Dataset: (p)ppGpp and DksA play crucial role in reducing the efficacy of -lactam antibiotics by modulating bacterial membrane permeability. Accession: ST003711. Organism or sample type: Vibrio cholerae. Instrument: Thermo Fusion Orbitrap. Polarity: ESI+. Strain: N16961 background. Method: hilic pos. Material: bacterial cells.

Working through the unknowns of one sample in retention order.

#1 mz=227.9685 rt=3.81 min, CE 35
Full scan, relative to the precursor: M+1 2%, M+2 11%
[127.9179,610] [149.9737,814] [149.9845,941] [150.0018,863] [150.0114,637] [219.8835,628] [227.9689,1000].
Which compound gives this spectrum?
Reads as inorganic or metal-containing ion. (p = 0.65)

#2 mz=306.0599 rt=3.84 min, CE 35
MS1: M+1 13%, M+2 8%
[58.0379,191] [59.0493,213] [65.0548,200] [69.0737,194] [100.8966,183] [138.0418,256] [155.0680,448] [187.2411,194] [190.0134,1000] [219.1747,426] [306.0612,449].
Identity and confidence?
Ion formula C10H13KN5O4+; adduct and structure open. Another ion of the same compound would help confirm this.

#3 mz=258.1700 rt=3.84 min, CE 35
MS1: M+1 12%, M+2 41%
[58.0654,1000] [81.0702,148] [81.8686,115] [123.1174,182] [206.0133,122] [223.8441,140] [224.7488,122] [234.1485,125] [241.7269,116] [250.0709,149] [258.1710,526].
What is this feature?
Ion formula C13H24NO4+; adduct and structure open. This scan alone may not settle the call. (p = 0.91).
Chance of each structure for C13H23NO4 [M+H]+: 4-oxo-4-(2,2,6,6-tetramethylpiperidin-4-yl)oxybutanoic acid, CC1(C)CC(OC(=O)CCC(=O)O)CC(C)(C)N1 (0.15) | COC(=O)CC(=O)OC1CC(C)(C)NC(C)(C)C1 (0.08) | none of these (0.77)

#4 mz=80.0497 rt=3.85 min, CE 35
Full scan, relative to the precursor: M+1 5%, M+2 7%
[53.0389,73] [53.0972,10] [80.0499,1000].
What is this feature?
Losses from the precursor: HCN to 53.0389. Ion formula C5H6N+; adduct and structure open. This scan alone may not settle the call. (p = 0.98)

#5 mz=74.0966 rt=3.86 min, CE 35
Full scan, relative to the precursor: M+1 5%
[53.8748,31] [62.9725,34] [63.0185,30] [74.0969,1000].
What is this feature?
Ion formula probably C4H12N+. This scan alone may not settle the call.

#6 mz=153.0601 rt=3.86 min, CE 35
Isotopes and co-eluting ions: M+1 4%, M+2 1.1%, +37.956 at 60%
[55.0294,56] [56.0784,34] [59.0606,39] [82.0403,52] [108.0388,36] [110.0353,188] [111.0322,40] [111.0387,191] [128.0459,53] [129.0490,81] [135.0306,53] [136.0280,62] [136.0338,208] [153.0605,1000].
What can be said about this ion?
Losses from the precursor: NH3 to 136.0338, CH3NO to 108.0388. Ion formula C5H6N5O+; adduct and structure open. What was isolated is the M+1 isotope of that ion.

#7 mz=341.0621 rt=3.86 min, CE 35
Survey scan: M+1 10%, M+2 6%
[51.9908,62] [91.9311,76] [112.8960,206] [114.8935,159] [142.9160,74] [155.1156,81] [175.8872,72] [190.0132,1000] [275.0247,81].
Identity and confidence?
Reads as inorganic or metal-containing ion. This scan alone may not settle the call. (p = 0.78)

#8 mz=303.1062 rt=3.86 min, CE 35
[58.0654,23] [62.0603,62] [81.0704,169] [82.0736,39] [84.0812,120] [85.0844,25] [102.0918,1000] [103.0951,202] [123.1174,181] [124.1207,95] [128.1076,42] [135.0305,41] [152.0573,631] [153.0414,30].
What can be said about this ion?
Ion formula C10H11N10O2+; adduct and structure open. Another ion of the same compound would help confirm this. The spectrum may be mixed.

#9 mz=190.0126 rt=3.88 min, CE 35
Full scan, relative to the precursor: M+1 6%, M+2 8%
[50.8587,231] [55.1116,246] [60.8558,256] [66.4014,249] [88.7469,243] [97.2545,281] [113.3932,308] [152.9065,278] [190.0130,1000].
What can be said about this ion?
Ion formula C5H5KN5O+; adduct and structure open. Another ion of the same compound would help confirm this. Much of the strong signal is not assigned to this ion.

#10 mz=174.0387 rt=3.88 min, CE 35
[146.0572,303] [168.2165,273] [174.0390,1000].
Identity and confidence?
Ion formula C5H5N5NaO+; adduct and structure open. Another ion of the same compound would help confirm this. The spectrum may be mixed.

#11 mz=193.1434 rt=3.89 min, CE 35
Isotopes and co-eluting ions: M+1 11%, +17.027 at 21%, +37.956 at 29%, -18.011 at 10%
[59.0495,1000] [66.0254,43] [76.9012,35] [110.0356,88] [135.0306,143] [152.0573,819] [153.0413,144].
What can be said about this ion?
Ion C9H21O4+, likely [M+H]+ of C9H20O4; structure open. Much of the strong signal is not assigned to this ion.

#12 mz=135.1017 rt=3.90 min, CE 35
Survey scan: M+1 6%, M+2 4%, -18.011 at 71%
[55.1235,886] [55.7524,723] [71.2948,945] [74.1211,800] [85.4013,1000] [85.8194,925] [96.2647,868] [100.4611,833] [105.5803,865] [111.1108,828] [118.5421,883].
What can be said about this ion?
Ion formula C6H15O3+; adduct and structure open. This scan alone may not settle the call. Much of the strong signal is not assigned to this ion.

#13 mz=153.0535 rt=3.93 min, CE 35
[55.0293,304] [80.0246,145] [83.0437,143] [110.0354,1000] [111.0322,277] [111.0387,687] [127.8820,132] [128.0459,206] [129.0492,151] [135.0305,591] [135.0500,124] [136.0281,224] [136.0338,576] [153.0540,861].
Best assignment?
No confident match or formula. The spectrum may be mixed.

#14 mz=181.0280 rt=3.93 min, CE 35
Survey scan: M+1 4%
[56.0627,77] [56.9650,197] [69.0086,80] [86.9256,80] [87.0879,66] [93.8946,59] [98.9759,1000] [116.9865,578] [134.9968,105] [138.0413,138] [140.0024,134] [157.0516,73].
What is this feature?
Reads as inorganic or metal-containing ion. (p = 0.80)

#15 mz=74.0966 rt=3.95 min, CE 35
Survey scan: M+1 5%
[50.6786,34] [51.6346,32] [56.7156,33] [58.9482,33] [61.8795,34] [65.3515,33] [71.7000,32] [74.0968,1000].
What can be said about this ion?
Ion formula probably C4H12N+. This scan alone may not settle the call.

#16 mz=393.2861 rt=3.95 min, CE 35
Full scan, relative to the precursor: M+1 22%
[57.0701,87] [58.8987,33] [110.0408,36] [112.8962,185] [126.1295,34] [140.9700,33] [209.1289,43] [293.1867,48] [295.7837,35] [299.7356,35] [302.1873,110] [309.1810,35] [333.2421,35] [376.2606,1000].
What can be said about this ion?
Losses from the precursor: NH3 to 376.2606. Tentatively CC(C)(C)C(=O)Nc1cc(NC(=O)C(C)(C)C)cc(NC(=O)C(C)(C)C)c1 (C21H33N3O3, [M+NH4]+). Class: Benzene and substituted derivatives. This scan alone may not settle the call. (p = 0.55).
Chance of each structure for C21H33N3O3 [M+NH4]+: CC(C)(C)C(=O)Nc1cc(NC(=O)C(C)(C)C)cc(NC(=O)C(C)(C)C)c1 (0.55) | none of these (0.45)

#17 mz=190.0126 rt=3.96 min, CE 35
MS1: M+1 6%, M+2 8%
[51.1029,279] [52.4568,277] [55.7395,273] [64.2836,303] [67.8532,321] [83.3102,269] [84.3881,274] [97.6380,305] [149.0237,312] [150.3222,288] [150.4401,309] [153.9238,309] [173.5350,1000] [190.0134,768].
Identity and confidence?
Ion formula C5H5KN5O+; adduct and structure open. Another ion of the same compound would help confirm this. Much of the strong signal is not assigned to this ion.

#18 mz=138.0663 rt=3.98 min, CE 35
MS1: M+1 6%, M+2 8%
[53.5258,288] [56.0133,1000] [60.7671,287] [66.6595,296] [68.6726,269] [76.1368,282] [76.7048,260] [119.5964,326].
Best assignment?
Ion formula C6H8N3O+; adduct and structure open. This scan alone may not settle the call. Much of the strong signal is not assigned to this ion.

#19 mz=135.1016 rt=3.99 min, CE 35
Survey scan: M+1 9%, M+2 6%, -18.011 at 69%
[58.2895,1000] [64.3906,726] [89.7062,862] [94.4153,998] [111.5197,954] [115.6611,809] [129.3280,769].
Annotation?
Ion formula C6H15O3+; adduct and structure open. This scan alone may not settle the call. Much of the strong signal is not assigned to this ion.

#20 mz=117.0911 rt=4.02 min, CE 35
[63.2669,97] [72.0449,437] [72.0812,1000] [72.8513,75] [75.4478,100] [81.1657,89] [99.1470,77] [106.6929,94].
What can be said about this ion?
Ion formula probably C6H13O2+. May be an in-source fragment. Much of the strong signal is not assigned to this ion.

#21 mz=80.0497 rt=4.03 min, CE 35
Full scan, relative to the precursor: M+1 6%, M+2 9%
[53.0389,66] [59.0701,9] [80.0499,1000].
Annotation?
Losses from the precursor: HCN to 53.0389. Ion formula C5H6N+; adduct and structure open. This scan alone may not settle the call. (p = 0.98)

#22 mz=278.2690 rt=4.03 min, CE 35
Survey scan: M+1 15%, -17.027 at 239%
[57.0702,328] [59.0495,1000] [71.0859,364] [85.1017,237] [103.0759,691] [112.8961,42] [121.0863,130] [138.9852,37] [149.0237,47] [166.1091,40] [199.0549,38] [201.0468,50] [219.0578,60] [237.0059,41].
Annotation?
Fragment formulas: 103.0759 C5H11O2+, 71.0859 C5H11+, 59.0495 C3H7O+. [M+NH4]+ of C15H32O3; a weak lead is 1-[2-(2-methoxyethoxy)ethoxy]decane, CCCCCCCCCCOCCOCCOC or something close to it. Class: Organooxygen compounds. (p = 0.52).
Chance of each structure for C15H32O3 [M+NH4]+: 1-[2-(2-methoxyethoxy)ethoxy]decane, CCCCCCCCCCOCCOCCOC (0.52) | 2-(1-decoxypropan-2-yloxy)ethanol, CCCCCCCCCCOCC(C)OCCO (0.04) | none of these (0.44)

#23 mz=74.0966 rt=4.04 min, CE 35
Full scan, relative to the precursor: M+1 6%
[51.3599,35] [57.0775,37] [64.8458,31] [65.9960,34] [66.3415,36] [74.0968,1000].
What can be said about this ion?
Ion formula probably C4H12N+. This scan alone may not settle the call.

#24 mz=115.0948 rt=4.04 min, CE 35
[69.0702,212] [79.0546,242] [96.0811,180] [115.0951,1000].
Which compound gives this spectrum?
Tentatively Caprolactam, OC1=NCCCCC1 (C6H11NO, [M+H]+). What was isolated is the M+1 isotope of that ion. (p = 0.68) The spectrum may be mixed.

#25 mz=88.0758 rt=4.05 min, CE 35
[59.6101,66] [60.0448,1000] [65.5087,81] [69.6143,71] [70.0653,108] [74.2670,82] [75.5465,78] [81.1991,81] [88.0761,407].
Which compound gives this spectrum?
Losses from the precursor: H2O to 70.0653, C2H4 to 60.0448. Ion C4H10NO+, likely [M+H]+ of C4H9NO; structure open. (p = 0.78).
Chance of each structure for C4H9NO [M+H]+: N-ethylacetamide, CCNC(C)=O (0.27) | Butyramide, CCCC(N)=O (0.08) | none of these (0.65)

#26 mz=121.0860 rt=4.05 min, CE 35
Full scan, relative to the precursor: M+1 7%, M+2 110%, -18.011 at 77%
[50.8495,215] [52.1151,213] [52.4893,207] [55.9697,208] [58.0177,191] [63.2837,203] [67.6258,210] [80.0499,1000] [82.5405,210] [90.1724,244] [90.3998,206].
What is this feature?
Ion formula probably C5H13O3+. Much of the strong signal is not assigned to this ion.

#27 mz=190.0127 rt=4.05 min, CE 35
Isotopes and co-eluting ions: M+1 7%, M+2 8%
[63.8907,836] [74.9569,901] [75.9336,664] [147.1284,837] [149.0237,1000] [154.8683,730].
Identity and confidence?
Ion formula C5H5KN5O+; adduct and structure open. Another ion of the same compound would help confirm this. Much of the strong signal is not assigned to this ion.

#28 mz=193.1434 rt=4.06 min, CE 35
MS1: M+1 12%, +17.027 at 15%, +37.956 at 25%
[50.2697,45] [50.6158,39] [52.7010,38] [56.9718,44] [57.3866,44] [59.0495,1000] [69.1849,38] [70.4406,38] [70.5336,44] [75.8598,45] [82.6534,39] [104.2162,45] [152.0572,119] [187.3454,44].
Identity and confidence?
Ion formula C9H21O4+; adduct and structure open. (p = 0.96)

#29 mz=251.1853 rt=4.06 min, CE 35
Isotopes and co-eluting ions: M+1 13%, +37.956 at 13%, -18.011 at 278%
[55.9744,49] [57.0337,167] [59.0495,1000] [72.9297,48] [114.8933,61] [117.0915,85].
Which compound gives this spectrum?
Peaks explained: 117.0915 C6H13O2+, 59.0495 C3H7O+, 57.0337 C3H5O+. [M+H]+ of C12H26O5; a weak lead is Tetrapropylene glycol, CC(O)COC(C)COC(C)COC(C)CO or something close to it. Class: Organooxygen compounds. (p = 0.51).
Chance of each structure for C12H26O5 [M+H]+: Tetrapropylene glycol, CC(O)COC(C)COC(C)COC(C)CO (0.38) | CC(O)COCC(C)OC(C)COCC(C)O (0.07) | 1-[2-[2-(2-hydroxypropoxy)propoxy]propoxy]propan-2-ol, CC(O)COCC(C)OCC(C)OCC(C)O (0.06) | 3-[3-[3-(3-hydroxypropoxy)propoxy]propoxy]propan-1-ol, OCCCOCCCOCCCOCCCO (0.04) | none of these (0.45)
